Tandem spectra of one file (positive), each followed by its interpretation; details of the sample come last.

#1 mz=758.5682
478.384 (39), 479.375 (13, C29H51O5+), 496.380 (100), 497.385 (30), 502.356 (74), 503.344 (24), 520.332 (20), 521.317 (8), 575.553 (25, C35H76O3P+), 576.528 (10)
What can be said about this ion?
Tentatively the lipid PC 34:2 (C42H80NO8P, [M+H]+). This scan alone may not settle the call. Observed at 812 s.

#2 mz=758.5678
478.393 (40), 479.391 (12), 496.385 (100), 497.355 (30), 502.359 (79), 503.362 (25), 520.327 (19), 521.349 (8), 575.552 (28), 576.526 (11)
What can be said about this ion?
Ion formula probably C42H81NO8P+. This scan alone may not settle the call. Observed at 808 s.

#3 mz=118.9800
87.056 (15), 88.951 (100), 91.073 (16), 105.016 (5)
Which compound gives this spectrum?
Likely inorganic or metal-containing ion. This scan alone may not settle the call. Observed at 811 s.

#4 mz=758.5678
478.362 (35, C25H53NO5P+), 479.333 (10), 496.349 (100), 497.341 (28, C28H50O5P+), 502.337 (65), 503.319 (23), 520.313 (20), 521.303 (8), 575.512 (25), 576.513 (11)
Best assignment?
Ion formula probably C42H81NO8P+. Observed at 809 s.

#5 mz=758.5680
478.383 (40), 479.403 (11), 496.358 (100, C28H51NO4P+), 497.371 (32), 502.361 (72, C27H53NO5P+), 503.356 (26), 520.359 (21), 521.342 (7), 575.540 (24, C38H71O3+), 576.508 (10)
What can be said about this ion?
Probably PC 34:2, C42H80NO8P, as [M+H]+. This scan alone may not settle the call. Observed at 810 s.

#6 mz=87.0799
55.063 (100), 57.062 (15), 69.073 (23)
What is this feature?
Ion formula C5H11O+; adduct and structure open. This scan alone may not settle the call. Much of the strong signal is not assigned to this ion. Observed at 812 s.

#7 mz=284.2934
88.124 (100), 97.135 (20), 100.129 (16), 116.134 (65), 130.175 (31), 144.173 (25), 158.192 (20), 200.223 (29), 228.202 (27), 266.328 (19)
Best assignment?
Ion formula probably C18H38NO+. This scan alone may not settle the call. Much of the strong signal is not assigned to this ion. Observed at 812 s.

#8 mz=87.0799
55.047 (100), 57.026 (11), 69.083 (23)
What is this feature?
Ion formula probably C5H11O+. This scan alone may not settle the call. Much of the strong signal is not assigned to this ion. Observed at 813 s.

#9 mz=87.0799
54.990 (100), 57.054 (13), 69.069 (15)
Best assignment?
Ion formula probably C5H11O+. This scan alone may not settle the call. Much of the strong signal is not assigned to this ion. Observed at 805 s.

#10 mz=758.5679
478.393 (42), 479.402 (14), 496.367 (100), 497.344 (29), 502.346 (76, C23H53NO8P+), 503.349 (25), 520.338 (21, C26H51NO7P+), 521.327 (8, C26H50O8P+), 575.537 (25), 576.547 (10)
Identity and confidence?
Tentatively the lipid PC 34:2 (C42H80NO8P, [M+H]+). This scan alone may not settle the call. Observed at 807 s.

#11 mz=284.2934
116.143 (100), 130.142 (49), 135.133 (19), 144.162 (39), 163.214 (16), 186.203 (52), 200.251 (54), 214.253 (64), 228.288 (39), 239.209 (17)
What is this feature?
Ion formula probably C18H38NO+. Much of the strong signal is not assigned to this ion. Observed at 813 s.

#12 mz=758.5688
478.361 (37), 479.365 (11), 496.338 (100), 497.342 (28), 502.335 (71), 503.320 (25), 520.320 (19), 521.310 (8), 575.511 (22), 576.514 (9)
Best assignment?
[M+H]+ of PC 34:2, C42H80NO8P. Observed at 816 s.

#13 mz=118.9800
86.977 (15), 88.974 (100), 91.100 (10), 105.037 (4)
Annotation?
Likely inorganic or metal-containing ion. This scan alone may not settle the call. Observed at 815 s.

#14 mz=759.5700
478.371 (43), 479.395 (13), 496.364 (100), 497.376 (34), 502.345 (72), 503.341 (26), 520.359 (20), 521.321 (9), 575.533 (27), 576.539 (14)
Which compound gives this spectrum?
Ion formula C42H81NO8P+; adduct and structure open. The selected precursor is its M+1 isotope peak. Observed at 805 s.

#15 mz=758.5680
478.398 (39, C26H57NO4P+), 479.427 (12), 496.393 (100, C29H55NO3P+), 497.381 (31), 502.384 (78), 503.336 (26), 520.346 (22), 521.353 (8), 575.559 (23), 576.570 (11, C38H74NO2+)
Annotation?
Ion formula probably C42H81NO8P+. This scan alone may not settle the call. Observed at 806 s.

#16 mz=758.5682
478.395 (39), 479.411 (13, C30H55O4+), 496.393 (100, C29H55NO3P+), 497.399 (32), 502.393 (73), 503.353 (25), 504.373 (8), 520.389 (18), 575.592 (25), 576.573 (10, C38H74NO2+)
What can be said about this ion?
[M+H]+ of PC 34:2, C42H80NO8P. This scan alone may not settle the call. Observed at 814 s.

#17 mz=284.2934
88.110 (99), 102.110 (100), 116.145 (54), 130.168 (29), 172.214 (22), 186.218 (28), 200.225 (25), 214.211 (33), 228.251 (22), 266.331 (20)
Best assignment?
Ion formula probably C18H38NO+. This scan alone may not settle the call. Much of the strong signal is not assigned to this ion. Observed at 814 s.

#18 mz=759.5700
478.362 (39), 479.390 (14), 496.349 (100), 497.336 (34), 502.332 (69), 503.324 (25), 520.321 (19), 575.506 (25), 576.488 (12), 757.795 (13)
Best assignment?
Ion formula probably C42H81NO8P+. The selected precursor is its M+1 isotope peak. Observed at 806 s.

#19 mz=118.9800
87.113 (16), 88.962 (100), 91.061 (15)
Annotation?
Likely inorganic or metal-containing ion. This scan alone may not settle the call. Observed at 804 s.

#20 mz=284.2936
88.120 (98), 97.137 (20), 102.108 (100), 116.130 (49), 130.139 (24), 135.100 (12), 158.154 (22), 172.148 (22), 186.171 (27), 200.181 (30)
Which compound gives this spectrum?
Ion formula probably C18H38NO+. This scan alone may not settle the call. Much of the strong signal is not assigned to this ion. Observed at 815 s.

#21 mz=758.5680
478.342 (40), 479.341 (13), 496.327 (100), 497.355 (28), 502.332 (72, C26H49NO6P+), 503.298 (24), 504.310 (7, C25H47NO7P+), 520.339 (19, C26H51NO7P+), 575.516 (24), 576.512 (12)
Annotation?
Ion formula probably C42H81NO8P+. This scan alone may not settle the call. Observed at 811 s.

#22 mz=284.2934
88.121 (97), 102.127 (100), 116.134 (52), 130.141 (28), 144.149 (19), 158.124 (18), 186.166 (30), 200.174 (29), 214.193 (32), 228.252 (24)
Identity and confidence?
Ion formula probably C18H38NO+. This scan alone may not settle the call. Much of the strong signal is not assigned to this ion. Observed at 811 s.

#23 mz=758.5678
478.394 (38), 479.372 (10, C29H51O5+), 496.378 (100, C25H55NO6P+), 497.367 (29), 502.365 (73, C27H53NO5P+), 503.337 (22), 520.366 (20), 521.323 (7, C26H50O8P+), 575.523 (25), 576.591 (10)
Which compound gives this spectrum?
Tentatively the lipid PC 34:2 (C42H80NO8P, [M+H]+). This scan alone may not settle the call. Observed at 805 s.

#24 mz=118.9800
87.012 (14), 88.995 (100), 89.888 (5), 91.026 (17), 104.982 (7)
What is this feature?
Likely inorganic or metal-containing ion. This scan alone may not settle the call. Observed at 812 s.

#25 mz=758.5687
478.402 (39, C26H57NO4P+), 479.394 (11), 496.376 (100, C25H55NO6P+), 497.391 (27), 502.369 (73), 503.357 (23), 520.359 (18), 521.358 (8, C27H54O7P+), 575.556 (24, C35H76O3P+), 576.545 (10)
What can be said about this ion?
Tentatively the lipid PC 34:2 (C42H80NO8P, [M+H]+). This scan alone may not settle the call. Observed at 815 s.

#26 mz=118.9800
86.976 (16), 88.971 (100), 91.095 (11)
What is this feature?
Likely inorganic or metal-containing ion. This scan alone may not settle the call. Observed at 813 s.

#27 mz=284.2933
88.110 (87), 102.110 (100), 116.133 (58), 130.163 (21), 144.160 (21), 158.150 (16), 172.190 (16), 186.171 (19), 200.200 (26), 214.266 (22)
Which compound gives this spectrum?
Ion formula probably C18H38NO+. This scan alone may not settle the call. Much of the strong signal is not assigned to this ion. Observed at 805 s.

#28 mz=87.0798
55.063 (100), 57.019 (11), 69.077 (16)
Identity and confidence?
Ion formula probably C5H11O+. This scan alone may not settle the call. Much of the strong signal is not assigned to this ion. Observed at 807 s.

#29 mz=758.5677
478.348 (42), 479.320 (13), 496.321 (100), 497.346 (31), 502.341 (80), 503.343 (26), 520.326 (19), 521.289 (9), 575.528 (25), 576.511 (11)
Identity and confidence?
Ion formula probably C42H81NO8P+. This scan alone may not settle the call. Observed at 805 s.

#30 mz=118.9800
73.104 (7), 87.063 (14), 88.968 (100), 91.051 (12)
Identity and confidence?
Likely inorganic or metal-containing ion. This scan alone may not settle the call. Observed at 811 s.

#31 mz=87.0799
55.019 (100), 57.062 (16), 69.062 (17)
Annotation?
Ion formula probably C5H11O+. This scan alone may not settle the call. Much of the strong signal is not assigned to this ion. Observed at 806 s.

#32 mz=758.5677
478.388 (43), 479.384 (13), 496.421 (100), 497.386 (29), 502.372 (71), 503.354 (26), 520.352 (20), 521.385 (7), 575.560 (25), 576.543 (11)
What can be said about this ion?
Ion formula probably C42H81NO8P+. This scan alone may not settle the call. Observed at 813 s.

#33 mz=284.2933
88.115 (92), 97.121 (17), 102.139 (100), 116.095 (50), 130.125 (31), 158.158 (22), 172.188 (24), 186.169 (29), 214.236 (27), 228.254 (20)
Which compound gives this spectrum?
Ion formula probably C18H38NO+. This scan alone may not settle the call. Much of the strong signal is not assigned to this ion. Observed at 804 s.

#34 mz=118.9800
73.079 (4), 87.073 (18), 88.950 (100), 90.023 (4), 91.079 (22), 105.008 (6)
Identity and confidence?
Likely inorganic or metal-containing ion. This scan alone may not settle the call. Observed at 810 s.

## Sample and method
Mass spectrometer: LTQ Orbitrap Velos (Thermo Scientific)
Preparation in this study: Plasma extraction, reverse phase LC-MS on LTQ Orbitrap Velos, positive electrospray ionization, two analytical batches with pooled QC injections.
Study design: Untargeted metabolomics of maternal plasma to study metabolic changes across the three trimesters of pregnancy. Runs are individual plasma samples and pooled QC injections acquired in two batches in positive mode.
Sample: run type: pooled QC
Dataset: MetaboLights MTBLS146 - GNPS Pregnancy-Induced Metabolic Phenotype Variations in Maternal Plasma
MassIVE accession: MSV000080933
